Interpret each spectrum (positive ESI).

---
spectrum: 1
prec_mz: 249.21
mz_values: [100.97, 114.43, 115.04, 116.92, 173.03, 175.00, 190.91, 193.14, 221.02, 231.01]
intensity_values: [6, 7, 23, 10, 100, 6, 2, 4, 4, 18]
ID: Ion formula probably C13H29O4+. The call may need more than this one scan. RT 76.9 min. Energy setting: 35.

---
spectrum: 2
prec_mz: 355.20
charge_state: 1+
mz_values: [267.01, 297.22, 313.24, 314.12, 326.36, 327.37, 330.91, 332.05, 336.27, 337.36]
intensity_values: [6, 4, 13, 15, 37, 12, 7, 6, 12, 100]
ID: Ion formula probably C15H31O9+. The call may need more than this one scan. RT 77.1 min. Energy setting: 35.

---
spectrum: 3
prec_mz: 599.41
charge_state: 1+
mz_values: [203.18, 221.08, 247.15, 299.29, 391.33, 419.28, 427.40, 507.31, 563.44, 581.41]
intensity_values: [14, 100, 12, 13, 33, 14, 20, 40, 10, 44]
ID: Ion formula probably C40H55O4+. The call may need more than this one scan. RT 77.4 min. Energy setting: 35.

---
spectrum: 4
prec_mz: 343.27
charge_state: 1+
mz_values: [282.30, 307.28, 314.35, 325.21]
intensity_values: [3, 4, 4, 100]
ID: Ion formula probably C20H39O2S+. The call may need more than this one scan. RT 77.7 min. Energy setting: 35.

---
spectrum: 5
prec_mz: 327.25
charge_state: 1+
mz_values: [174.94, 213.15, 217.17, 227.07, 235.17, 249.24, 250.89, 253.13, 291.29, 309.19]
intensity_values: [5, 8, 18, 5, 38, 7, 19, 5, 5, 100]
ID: Ion formula probably C19H35O4+. The call may need more than this one scan. RT 77.9 min. Energy setting: 35.

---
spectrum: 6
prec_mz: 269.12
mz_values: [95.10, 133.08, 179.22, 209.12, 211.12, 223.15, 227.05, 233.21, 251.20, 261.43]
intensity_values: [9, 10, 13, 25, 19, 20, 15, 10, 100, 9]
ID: Ion formula probably C17H17O3+. The call may need more than this one scan. RT 77.9 min. Energy setting: 35.

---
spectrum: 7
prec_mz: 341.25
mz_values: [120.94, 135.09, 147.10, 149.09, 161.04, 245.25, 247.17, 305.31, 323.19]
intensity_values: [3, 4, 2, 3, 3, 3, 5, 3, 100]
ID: Ion formula probably C23H33O2+. The call may need more than this one scan. RT 78.1 min. Energy setting: 35.

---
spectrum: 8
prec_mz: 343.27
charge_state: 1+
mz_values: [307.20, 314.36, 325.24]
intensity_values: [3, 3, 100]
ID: Ion formula probably C20H39O2S+. The call may need more than this one scan. RT 78.3 min. Energy setting: 35.

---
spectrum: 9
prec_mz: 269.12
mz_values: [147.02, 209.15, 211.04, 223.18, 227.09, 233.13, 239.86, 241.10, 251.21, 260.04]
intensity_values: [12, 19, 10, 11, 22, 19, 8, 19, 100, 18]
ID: Ion formula probably C17H17O3+. The call may need more than this one scan. RT 78.3 min. Energy setting: 35.

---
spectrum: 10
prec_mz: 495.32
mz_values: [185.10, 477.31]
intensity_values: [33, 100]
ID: Ion formula probably C23H48N2O7P+. This ion alone may not settle the call. RT 78.5 min. Energy setting: 35.

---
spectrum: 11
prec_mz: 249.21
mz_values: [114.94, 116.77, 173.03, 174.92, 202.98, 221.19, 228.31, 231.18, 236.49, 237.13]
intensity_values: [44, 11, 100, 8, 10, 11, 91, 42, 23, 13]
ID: Ion formula probably C13H29O4+. The call may need more than this one scan. RT 78.5 min. Energy setting: 35.

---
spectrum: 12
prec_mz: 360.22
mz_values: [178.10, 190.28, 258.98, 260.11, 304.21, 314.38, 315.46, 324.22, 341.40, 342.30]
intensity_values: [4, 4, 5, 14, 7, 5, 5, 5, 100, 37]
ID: Composition C22H31O4+; not identified further. The selected precursor is its M+1 isotope peak. RT 78.6 min. Energy setting: 35.

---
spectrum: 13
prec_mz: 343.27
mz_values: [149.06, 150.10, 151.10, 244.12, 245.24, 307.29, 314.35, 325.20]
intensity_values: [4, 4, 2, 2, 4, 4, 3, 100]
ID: Ion formula probably C20H39O2S+. The call may need more than this one scan. RT 78.9 min. Energy setting: 35.

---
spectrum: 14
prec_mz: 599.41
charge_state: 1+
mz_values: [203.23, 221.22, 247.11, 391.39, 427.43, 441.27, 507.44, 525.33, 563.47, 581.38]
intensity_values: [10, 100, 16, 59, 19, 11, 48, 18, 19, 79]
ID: Ion formula probably C40H55O4+. The call may need more than this one scan. RT 78.9 min. Energy setting: 35.

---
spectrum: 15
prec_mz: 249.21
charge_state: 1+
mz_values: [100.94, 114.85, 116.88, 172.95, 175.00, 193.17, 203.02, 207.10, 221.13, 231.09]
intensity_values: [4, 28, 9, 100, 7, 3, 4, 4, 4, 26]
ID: Ion formula probably C13H29O4+. The call may need more than this one scan. RT 79.1 min. Energy setting: 35.

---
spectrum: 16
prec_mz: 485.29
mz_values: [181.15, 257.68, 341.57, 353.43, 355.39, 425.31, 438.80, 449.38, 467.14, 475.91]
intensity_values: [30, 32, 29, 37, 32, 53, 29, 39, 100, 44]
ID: Ion formula probably C27H42NaO6+. The call may need more than this one scan. RT 79.9 min. Energy setting: 35.

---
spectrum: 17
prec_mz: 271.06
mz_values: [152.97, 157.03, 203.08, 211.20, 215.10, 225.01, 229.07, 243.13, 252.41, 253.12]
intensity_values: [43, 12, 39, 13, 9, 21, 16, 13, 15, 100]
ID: Ion formula probably C15H11O5+. Possibly formed in the source. RT 80.0 min. Energy setting: 35.

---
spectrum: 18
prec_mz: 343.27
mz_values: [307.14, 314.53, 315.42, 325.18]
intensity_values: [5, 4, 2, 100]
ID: Ion formula probably C20H39O2S+. The call may need more than this one scan. RT 81.5 min. Energy setting: 35.

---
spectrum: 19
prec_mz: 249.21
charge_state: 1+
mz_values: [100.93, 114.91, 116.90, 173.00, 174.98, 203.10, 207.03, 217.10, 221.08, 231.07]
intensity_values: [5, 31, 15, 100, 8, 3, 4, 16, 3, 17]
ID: Ion formula probably C13H29O4+. The call may need more than this one scan. RT 81.6 min. Energy setting: 35.

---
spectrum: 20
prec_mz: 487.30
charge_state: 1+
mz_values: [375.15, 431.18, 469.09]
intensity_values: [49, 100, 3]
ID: Ion formula probably C29H44O4P+. The call may need more than this one scan. RT 81.6 min. Energy setting: 35.

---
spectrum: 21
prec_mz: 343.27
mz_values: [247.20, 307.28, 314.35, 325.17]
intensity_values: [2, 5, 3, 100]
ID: Ion formula probably C20H39O2S+. The call may need more than this one scan. RT 82.1 min. Energy setting: 35.

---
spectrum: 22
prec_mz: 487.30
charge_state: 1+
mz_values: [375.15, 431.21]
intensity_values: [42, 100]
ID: Ion formula probably C29H44O4P+. A better scan would help confirm this. RT 82.4 min. Energy setting: 35.

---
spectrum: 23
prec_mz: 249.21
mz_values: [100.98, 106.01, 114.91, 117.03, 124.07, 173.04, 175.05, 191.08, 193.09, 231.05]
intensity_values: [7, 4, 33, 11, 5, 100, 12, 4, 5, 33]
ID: Ion formula probably C13H29O4+. The call may need more than this one scan. RT 82.8 min. Energy setting: 35.

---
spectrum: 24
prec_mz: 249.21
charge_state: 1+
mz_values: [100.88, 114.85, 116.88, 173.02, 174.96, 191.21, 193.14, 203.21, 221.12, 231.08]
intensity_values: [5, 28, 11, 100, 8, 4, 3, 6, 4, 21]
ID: Ion formula probably C13H29O4+. The call may need more than this one scan. RT 83.7 min. Energy setting: 35.

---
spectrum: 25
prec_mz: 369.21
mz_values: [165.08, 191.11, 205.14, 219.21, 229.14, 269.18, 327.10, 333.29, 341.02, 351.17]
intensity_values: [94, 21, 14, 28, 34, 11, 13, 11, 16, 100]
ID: Ion formula probably C23H29O4+. The call may need more than this one scan. RT 84.0 min. Energy setting: 35.

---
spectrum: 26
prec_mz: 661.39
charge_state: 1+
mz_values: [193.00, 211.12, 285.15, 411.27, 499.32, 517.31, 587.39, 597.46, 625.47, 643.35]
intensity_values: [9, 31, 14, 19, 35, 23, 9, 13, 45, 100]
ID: Ion formula probably C37H57O10+. The call may need more than this one scan. RT 84.7 min. Energy setting: 35.

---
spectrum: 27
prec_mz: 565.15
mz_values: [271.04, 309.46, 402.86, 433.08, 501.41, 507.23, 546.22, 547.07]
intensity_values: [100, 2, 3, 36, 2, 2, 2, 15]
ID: Ion formula probably C28H30KO10+. This ion alone may not settle the call. Confidence 0.67. RT 84.7 min. Energy setting: 35.

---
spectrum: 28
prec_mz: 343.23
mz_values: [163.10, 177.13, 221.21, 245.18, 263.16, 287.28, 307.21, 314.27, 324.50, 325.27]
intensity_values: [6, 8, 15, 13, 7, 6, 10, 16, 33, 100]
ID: Ion formula probably C22H31O3+. The call may need more than this one scan. The spectrum may be mixed. RT 85.6 min. Energy setting: 35.

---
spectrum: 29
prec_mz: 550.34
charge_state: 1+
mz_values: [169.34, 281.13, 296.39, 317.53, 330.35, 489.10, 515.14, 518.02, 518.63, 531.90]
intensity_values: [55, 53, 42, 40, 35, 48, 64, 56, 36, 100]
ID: Ion formula probably C30H48NO8+. The call may need more than this one scan. RT 85.7 min. Energy setting: 35.

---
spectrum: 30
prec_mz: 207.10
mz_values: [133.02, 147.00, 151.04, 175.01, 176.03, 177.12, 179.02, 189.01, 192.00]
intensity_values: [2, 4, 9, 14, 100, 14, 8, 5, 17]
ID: Ion formula probably C12H15O3+. The call may need more than this one scan. The spectrum may be mixed. RT 86.4 min. Energy setting: 35.

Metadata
Listed for the study as a whole: Petroselinum crispum, blank sample
Mass spectrometer: LTQ-FT (Thermo Fisher Scientific)
This injection: organism: Petroselinum crispum; cultivar: Paramount; tissue: shoot; treatment: greenhouse grown, 15N labeled
Data set: LC-MS analysis of parsley
